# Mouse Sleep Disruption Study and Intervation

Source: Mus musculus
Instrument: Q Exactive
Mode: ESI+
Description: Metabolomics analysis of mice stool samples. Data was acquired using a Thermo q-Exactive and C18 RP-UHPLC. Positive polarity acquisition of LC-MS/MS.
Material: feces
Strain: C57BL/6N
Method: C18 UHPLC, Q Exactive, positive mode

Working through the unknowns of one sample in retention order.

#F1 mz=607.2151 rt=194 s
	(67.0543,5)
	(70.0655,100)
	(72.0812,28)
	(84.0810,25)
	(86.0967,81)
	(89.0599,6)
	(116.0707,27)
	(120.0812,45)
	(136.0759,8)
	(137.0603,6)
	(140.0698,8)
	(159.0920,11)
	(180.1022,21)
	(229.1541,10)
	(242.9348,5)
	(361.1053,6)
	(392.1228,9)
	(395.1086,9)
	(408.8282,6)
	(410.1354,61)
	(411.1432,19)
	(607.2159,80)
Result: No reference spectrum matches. No formula scored well. By mass alone: 159.0920 C10H11N2+, 116.0707 C5H10NO2+, 89.0599 C4H9O2+, 86.0967 C5H12N+, 84.0810 C5H10N+, 72.0812 C4H10N+, 70.0655 C4H8N+, 67.0543 C5H7+.

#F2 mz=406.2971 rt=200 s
	(70.0655,10) C4H8N+
	(72.0812,3) C4H10N+
	(81.0701,4) C6H9+
	(86.0966,14) C5H12N+
	(93.0699,3) C7H9+
	(95.0856,5) C7H11+
	(105.0700,2) C8H9+
	(107.0856,3) C8H11+
	(109.1011,3) C8H13+
	(119.0858,3) C9H11+
	(120.0807,5)
	(121.1012,3) C9H13+
	(133.1016,3) C10H13+
	(145.1013,3) C11H13+
	(147.1166,2) C11H15+
	(159.1171,3) C12H15+
	(168.1022,10) C9H14NO2+
	(180.1022,3) C10H14NO2+
	(335.2368,4) C24H31O+ (H9NO3 lost)
	(353.2466,4) C24H33O2+ (2 H2O + NH3 lost)
	(388.2856,3) C24H38NO3+ (H2O lost)
	(406.2957,100) C24H40NO4+ (precursor)
Result: Tentative composition C24H40NO4+. This scan alone may not settle the call. Estimated probability 0.84.
Structure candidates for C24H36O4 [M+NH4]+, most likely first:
- CC1(O)CCC2(C)C(CCC3C2CCC2(C)C(C4=CC(=O)OC4)CCC32O)C1, p=0.04
- 3,6-Diketocholanic acid, CC(CCC(=O)O)C1CCC2C3CC(=O)C4CC(=O)CCC4(C)C3CCC12C, p=0.03
- CC12CCC(O)CC1CCC1C2CCC2(C)C(C3=COC(=O)CC3)CCC12O, p=0.03
- none of these, p=0.90

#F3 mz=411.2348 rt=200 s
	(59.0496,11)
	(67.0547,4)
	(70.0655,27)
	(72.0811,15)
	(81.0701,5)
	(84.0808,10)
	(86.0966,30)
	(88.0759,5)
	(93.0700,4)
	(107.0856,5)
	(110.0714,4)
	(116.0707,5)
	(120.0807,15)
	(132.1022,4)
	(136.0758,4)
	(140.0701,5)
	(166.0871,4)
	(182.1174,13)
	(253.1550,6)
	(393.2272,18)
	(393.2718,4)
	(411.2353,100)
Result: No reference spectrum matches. No formula scored well. By mass alone: 116.0707 C5H10NO2+, 107.0856 C8H11+, 93.0700 C7H9+, 88.0759 C4H10NO+, 86.0966 C5H12N+, 84.0808 C5H10N+, 81.0701 C6H9+, 72.0811 C4H10N+, 70.0655 C4H8N+, 67.0547 C5H7+, 59.0496 C3H7O+.

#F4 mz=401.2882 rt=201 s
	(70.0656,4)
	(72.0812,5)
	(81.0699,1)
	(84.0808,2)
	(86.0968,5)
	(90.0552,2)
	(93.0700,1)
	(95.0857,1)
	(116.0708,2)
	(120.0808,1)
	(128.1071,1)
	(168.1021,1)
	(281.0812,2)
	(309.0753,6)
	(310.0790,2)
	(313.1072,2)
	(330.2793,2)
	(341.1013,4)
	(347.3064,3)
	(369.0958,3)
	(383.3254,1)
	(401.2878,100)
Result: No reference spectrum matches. No formula scored well. By mass alone: 116.0708 C5H10NO2+, 95.0857 C7H11+, 93.0700 C7H9+, 90.0552 C3H8NO2+, 86.0968 C5H12N+, 84.0808 C5H10N+, 81.0699 C6H9+, 72.0812 C4H10N+, 70.0656 C4H8N+.

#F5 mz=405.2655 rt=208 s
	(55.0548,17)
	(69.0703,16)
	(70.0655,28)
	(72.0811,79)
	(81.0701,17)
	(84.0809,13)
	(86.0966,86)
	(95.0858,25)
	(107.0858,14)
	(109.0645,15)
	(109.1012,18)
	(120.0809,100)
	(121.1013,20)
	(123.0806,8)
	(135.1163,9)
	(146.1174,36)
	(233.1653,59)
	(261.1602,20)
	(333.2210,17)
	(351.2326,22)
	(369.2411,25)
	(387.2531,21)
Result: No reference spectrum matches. No formula scored well. Losses from the precursor: 3 H2O to 351.2326. By mass alone: 135.1163 C10H15+, 121.1013 C9H13+, 109.1012 C8H13+, 107.0858 C8H11+, 95.0858 C7H11+, 86.0966 C5H12N+, 84.0809 C5H10N+, 81.0701 C6H9+, 72.0811 C4H10N+, 70.0655 C4H8N+, 69.0703 C5H9+, 55.0548 C4H7+.

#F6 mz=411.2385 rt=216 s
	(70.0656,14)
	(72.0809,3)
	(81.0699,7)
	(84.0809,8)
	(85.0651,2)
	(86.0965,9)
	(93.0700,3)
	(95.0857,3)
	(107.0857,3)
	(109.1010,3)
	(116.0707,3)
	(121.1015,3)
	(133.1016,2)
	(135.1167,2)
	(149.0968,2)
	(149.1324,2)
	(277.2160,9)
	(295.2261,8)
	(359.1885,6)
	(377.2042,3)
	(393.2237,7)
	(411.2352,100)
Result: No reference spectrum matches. Formula candidates: C23H31N4O3+, score 0.14. By mass alone: 149.1324 C11H17+, 149.0968 C10H13O+, 135.1167 C10H15+, 133.1016 C10H13+, 121.1015 C9H13+, 116.0707 C5H10NO2+, 109.1010 C8H13+, 107.0857 C8H11+, 95.0857 C7H11+, 93.0700 C7H9+, 86.0965 C5H12N+, 84.0809 C5H10N+, 81.0699 C6H9+, 72.0809 C4H10N+, 70.0656 C4H8N+.

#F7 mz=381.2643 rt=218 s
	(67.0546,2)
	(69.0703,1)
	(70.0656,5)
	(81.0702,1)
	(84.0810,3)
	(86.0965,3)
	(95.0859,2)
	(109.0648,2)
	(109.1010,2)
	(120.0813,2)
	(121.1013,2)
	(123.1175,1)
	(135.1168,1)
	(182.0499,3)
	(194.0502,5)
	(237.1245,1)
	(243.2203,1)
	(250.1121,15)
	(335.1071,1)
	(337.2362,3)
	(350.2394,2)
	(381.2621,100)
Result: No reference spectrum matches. No formula scored well. By mass alone: 135.1168 C10H15+, 123.1175 C9H15+, 121.1013 C9H13+, 109.1010 C8H13+, 95.0859 C7H11+, 86.0965 C5H12N+, 84.0810 C5H10N+, 81.0702 C6H9+, 70.0656 C4H8N+, 69.0703 C5H9+, 67.0546 C5H7+.

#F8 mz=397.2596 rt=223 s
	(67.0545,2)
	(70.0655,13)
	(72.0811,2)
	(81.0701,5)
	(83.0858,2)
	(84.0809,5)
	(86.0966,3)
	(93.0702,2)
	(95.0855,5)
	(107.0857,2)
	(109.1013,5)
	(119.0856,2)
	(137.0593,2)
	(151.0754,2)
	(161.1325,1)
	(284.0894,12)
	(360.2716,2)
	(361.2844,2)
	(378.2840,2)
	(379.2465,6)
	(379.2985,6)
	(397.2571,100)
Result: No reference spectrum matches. No formula scored well. Losses from the precursor: HCl to 361.2844. By mass alone: 161.1325 C12H17+, 119.0856 C9H11+, 109.1013 C8H13+, 107.0857 C8H11+, 95.0855 C7H11+, 93.0702 C7H9+, 86.0966 C5H12N+, 84.0809 C5H10N+, 83.0858 C6H11+, 81.0701 C6H9+, 72.0811 C4H10N+, 70.0655 C4H8N+, 67.0545 C5H7+.

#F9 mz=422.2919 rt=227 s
	(81.0701,11) C6H9+
	(95.0859,13) C7H11+
	(107.0856,9) C8H11+
	(109.1012,9) C8H13+
	(133.1014,9) C10H13+
	(159.1171,14) C12H15+
	(195.1168,12) C15H15+
	(199.1477,10) C15H19+
	(209.1327,9) C16H17+
	(243.1381,12)
	(305.2264,29) C23H29+
	(306.2306,9)
	(323.2368,40) C23H31O+ (CH9NO4 lost)
	(324.2404,11)
	(333.2197,16) C24H29O+ (H11NO4 lost)
	(351.2325,100) C24H31O2+ (H9NO3 lost)
	(352.2359,25)
	(369.2426,83) C24H33O3+ (2 H2O + NH3 lost)
	(370.2469,25)
	(387.2533,82) C24H35O4+ (H2O + NH3 lost)
	(388.2552,23)
	(405.2643,22) C24H37O5+ (NH3 lost)
Result: Tentatively 3a-7,12-diketo-cholanic-acid, CC(CCC(=O)O)C1CCC2C3C(=O)CC4CC(O)CCC4(C)C3CC(=O)C12C or a related isomer (C24H36O5, [M+NH4]+). Likely class: Steroids and steroid derivatives. Estimated probability 0.65.
Structure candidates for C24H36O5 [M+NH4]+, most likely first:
- 3a-7,12-diketo-cholanic-acid, CC(CCC(=O)O)C1CCC2C3C(=O)CC4CC(O)CCC4(C)C3CC(=O)C12C, p=0.34
- 3alpha-Hydroxy-1,7-dioxo-5beta-cholan-24-oic Acid, CC(CCC(=O)O)C1CCC2C3C(=O)CC4CC(O)CC(=O)C4(C)C3CCC12C, p=0.05
- CC(CCC(=O)O)C1CCC2C3CC(=O)C4CC(=O)CCC4(C)C3CC(O)C12C, p=0.03
- none of these, p=0.58

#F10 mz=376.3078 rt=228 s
	(67.0546,33) C5H7+
	(70.0655,73)
	(71.0859,64) C5H11+
	(72.0811,27)
	(79.0547,26) C6H7+
	(81.0700,100) C6H9+
	(86.0962,29)
	(93.0699,67) C7H9+
	(95.0854,94) C7H11+
	(99.0805,74) C6H11O+
	(107.0856,91) C8H11+
	(119.0856,30) C9H11+
	(121.1010,59) C9H13+
	(133.1010,66) C10H13+
	(135.1171,35) C10H15+
	(149.1329,52) C11H17+
	(151.1123,29) C10H15O+
	(161.1328,28) C12H17+
	(189.1136,26)
	(277.2163,65) C18H29O2+ (C2H13NO3 lost)
	(357.2720,66)
	(359.2223,25)
Result: Tentative composition C20H42NO5+. This scan alone may not settle the call. Estimated probability 0.50.

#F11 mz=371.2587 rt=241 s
	(95.0856,15) C7H11+
	(107.0858,16) C8H11+
	(119.0857,15) C9H11+
	(121.1012,12) C9H13+
	(123.0805,16) C8H11O+
	(133.1013,15) C10H13+
	(145.1012,14) C11H13+
	(147.1170,14) C11H15+
	(157.1015,11) C12H13+
	(159.1172,16) C12H15+
	(199.1479,11) C15H19+
	(211.1487,17) C16H19+
	(225.1642,14) C17H21+
	(229.1591,22) C16H21O+
	(243.1746,17) C17H23O+
	(261.1856,13) C17H25O2+
	(317.2263,12) C24H29+ (3 H2O lost)
	(335.2371,54) C24H31O+ (2 H2O lost)
	(336.2415,18)
	(353.2480,100) C24H33O2+ (H2O lost)
	(354.2519,33)
	(371.2585,78) C24H35O3+ (precursor)
Result: Ion C24H35O3+, likely [M+H-2H2O]+ of C24H38O5; structure open. Estimated probability 0.76.
Structure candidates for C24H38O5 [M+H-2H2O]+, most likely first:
- CC(CCC(=O)O)C1CCC2C3C(=CC(O)C12C)C1(C)CCC(O)CC1CC3O, p=0.12
- CC(CCC(=O)O)C1CCC2C3C(=O)C(O)C4CC(O)CCC4(C)C3CCC12C, p=0.10
- CC(CCC(=O)O)C1CCC2C3C(O)C=C4CC(O)CCC4(C)C3C(O)CC12C, p=0.03
- none of these, p=0.75

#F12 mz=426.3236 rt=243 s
	(81.0702,16) C6H9+
	(95.0856,14) C7H11+
	(101.0599,32) C5H9O2+
	(105.0701,11) C8H9+
	(109.1013,11) C8H13+
	(131.0857,10) C10H11+
	(133.1013,17) C10H13+
	(135.1168,11) C10H15+
	(140.0684,92)
	(145.1015,13) C11H13+
	(147.1171,19) C11H15+
	(149.1327,11) C11H17+
	(159.1171,37) C12H15+
	(161.1328,18) C12H17+
	(173.1326,14) C13H17+
	(199.1482,10) C15H19+
	(337.2525,19) C24H33O+ (H11NO4 lost)
	(355.2637,100) C24H35O2+ (H9NO3 lost)
	(356.2668,30)
	(373.2744,61) C24H37O3+ (2 H2O + NH3 lost)
	(374.2777,17)
	(391.2852,12) C24H39O4+ (H2O + NH3 lost)
Result: Tentatively Muricholic acid, CC(CCC(=O)O)C1CCC2C3C(O)C(O)C4CC(O)CCC4(C)C3CCC12C (C24H40O5, [M+NH4]+). This scan alone may not settle the call. Estimated probability 0.67.
Structure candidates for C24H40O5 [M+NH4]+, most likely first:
- Muricholic acid, CC(CCC(=O)O)C1CCC2C3C(O)C(O)C4CC(O)CCC4(C)C3CCC12C, p=0.67
- CC(CCC(=O)O)C1CCC2C3C(O)CC4CC(O)CCC4(C)C3C(O)CC12C, p=0.04
- none of these, p=0.29

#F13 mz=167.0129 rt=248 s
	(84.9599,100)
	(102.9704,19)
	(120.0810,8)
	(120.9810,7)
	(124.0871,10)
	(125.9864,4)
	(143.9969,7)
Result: Probably not a sample metabolite as such: calcium adduct ion, CaC5H7N2O2+. Estimated probability 0.86.

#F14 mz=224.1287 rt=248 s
	(58.0658,13) C3H8N+
	(60.0812,7) C3H10N+
	(73.0288,24) C3H5O2+
	(79.0546,11) C6H7+
	(89.0599,10)
	(93.0701,32) C7H9+
	(95.0857,7) C7H11+
	(113.9638,25)
	(121.0649,21) C8H9O+
	(124.0872,7)
	(125.0710,11)
	(131.9745,9)
	(141.9587,29)
	(149.0234,5)
	(155.9750,12)
	(159.9695,26)
	(160.9867,5)
	(165.0549,41) C9H9O3+ (C3H9N lost)
	(177.9567,8)
	(199.9968,5)
	(200.9725,14)
	(224.1286,100) C12H18NO3+ (precursor)
Result: Tentative composition C12H18NO3+. Estimated probability 0.85.

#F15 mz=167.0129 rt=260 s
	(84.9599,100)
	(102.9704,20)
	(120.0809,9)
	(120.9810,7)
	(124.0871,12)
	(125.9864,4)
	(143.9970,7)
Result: Probably not a sample metabolite as such: calcium adduct ion, CaC5H7N2O2+. Estimated probability 0.86.

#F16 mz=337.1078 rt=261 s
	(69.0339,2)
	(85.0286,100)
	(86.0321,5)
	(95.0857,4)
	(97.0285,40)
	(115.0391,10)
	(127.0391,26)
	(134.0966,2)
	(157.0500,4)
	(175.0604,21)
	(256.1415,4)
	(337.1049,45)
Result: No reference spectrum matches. Formula candidates: C20H17O5+, score 0.58. Under C20H17O5+: peaks explained: 157.0500 C7H9O4+, 127.0391 C6H7O3+, 115.0391 C5H7O3+, 97.0285 C5H5O2+, 85.0286 C4H5O2+.

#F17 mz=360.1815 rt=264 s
	(67.0546,7) C5H7+
	(69.0703,6) C5H9+
	(81.0700,26) C6H9+
	(85.0655,5) C5H9O+
	(86.0966,6) C5H12N+
	(95.0856,25) C7H11+
	(105.0335,33) C7H5O+
	(107.0854,5) C8H11+
	(109.0649,29) C7H9O+
	(109.1012,21) C8H13+
	(111.0804,6) C7H11O+
	(121.1014,10) C9H13+
	(123.1172,9) C9H15+
	(133.1007,7) C10H13+
	(135.0804,5) C9H11O+
	(135.1168,7) C10H15+
	(149.1329,7) C11H17+
	(161.1322,5) C12H17+
	(163.0756,100) C10H11O2+
	(163.1500,6)
	(164.0794,7)
	(247.9399,5)
Result: Tentative composition C20H26NO5+. Estimated probability 0.55.

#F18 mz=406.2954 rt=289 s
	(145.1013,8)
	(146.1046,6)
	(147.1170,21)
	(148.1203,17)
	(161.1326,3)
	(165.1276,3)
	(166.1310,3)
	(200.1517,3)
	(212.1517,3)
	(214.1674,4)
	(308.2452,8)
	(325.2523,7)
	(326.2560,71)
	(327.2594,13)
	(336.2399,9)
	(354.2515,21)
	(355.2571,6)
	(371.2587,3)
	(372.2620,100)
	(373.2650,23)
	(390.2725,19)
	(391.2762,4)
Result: Tentative composition C24H40NO4+. Another ion of the same compound would help confirm this. Much of the strong signal is not assigned to this ion.

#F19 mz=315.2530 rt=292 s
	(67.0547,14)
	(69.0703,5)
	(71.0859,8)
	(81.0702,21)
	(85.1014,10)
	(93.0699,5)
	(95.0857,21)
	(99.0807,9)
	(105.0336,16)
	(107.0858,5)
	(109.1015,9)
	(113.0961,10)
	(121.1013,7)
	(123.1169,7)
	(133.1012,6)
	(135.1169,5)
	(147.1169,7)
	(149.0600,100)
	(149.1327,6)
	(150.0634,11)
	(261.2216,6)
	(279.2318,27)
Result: Ion C18H35O4+, likely [M+H]+ of C18H34O4; structure open.

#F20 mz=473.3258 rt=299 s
	(80.9481,100)
	(95.0857,37) C7H11+
	(107.0857,24) C8H11+
	(109.1014,22) C8H13+
	(119.0858,28) C9H11+
	(121.1013,39) C9H13+
	(133.1013,23) C10H13+
	(135.1169,18) C10H15+
	(145.1012,17) C11H13+
	(147.1169,22) C11H15+
	(149.1328,34) C11H17+
	(159.1171,19) C12H15+
	(161.1328,27) C12H17+
	(173.1328,24) C13H17+
	(175.1482,37) C13H19+
	(177.1639,45) C13H21+
	(187.1483,28) C14H19+
	(189.1640,31) C14H21+
	(191.1796,24) C14H23+
	(193.1591,21) C13H21O+
	(203.1801,20) C15H23+
	(409.3103,44) C28H41O2+ (CH2O2 + H2O lost)
Result: Ion C29H45O5+, likely [M+H]+ of C29H44O5; structure open. Estimated probability 0.97.

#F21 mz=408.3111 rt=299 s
	(95.0857,3)
	(107.0856,4) C8H11+
	(121.1014,4) C9H13+
	(133.1014,4)
	(135.1171,3)
	(145.1012,3)
	(147.1170,4)
	(159.1171,5) C12H15+
	(211.1484,3)
	(213.1639,9) C16H21+
	(227.1796,4)
	(229.1592,3)
	(241.1951,3)
	(285.2214,4)
	(319.2422,10) C24H31+ (H11NO4 lost)
	(337.2528,42) C24H33O+ (H9NO3 lost)
	(338.2562,12)
	(355.2639,100) C24H35O2+ (2 H2O + NH3 lost)
	(356.2672,27)
	(373.2743,37) C24H37O3+ (H2O + NH3 lost)
	(374.2775,11)
	(408.3114,7) C24H42NO4+ (precursor)
Result: Tentatively 7alpha-hydroxy-3-oxo-5beta-cholan-24-oate, CC(CCC(=O)O)C1CCC2C3C(O)CC4CC(=O)CCC4(C)C3CCC12C or a related isomer (C24H38O4, [M+NH4]+). Estimated probability 0.68.
Structure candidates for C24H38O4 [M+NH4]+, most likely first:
- Apocholic acid, CC(CCC(=O)O)C1CCC2=C3CCC4CC(O)CCC4(C)C3CC(O)C21C, p=0.30
- 7alpha-hydroxy-3-oxo-5beta-cholan-24-oate, CC(CCC(=O)O)C1CCC2C3C(O)CC4CC(=O)CCC4(C)C3CCC12C, p=0.12
- none of these, p=0.58

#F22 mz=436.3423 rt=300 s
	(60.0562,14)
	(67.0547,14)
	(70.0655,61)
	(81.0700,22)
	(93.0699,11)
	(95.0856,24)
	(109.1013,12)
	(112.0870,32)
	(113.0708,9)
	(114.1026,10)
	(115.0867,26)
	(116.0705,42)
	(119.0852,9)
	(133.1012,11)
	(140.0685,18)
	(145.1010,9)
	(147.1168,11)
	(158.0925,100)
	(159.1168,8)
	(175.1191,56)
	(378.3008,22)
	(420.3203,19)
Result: Composition C26H46NO4+; not identified further. This scan alone may not settle the call.

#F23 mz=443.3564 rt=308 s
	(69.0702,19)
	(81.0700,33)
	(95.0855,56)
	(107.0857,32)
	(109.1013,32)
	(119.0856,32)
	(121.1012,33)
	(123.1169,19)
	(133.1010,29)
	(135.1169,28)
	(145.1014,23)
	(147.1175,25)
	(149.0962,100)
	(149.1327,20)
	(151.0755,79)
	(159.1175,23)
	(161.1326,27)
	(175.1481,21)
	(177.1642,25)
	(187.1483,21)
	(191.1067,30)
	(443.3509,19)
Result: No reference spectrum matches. Formula candidates: C26H51O3S+, score 0.21. By mass alone: 161.1326 C12H17+, 159.1175 C12H15+, 149.1327 C11H17+, 147.1175 C11H15+, 145.1014 C11H13+, 135.1169 C10H15+, 133.1010 C10H13+, 123.1169 C9H15+, 121.1012 C9H13+, 119.0856 C9H11+, 109.1013 C8H13+, 107.0857 C8H11+, 95.0855 C7H11+, 81.0700 C6H9+, 69.0702 C5H9+.
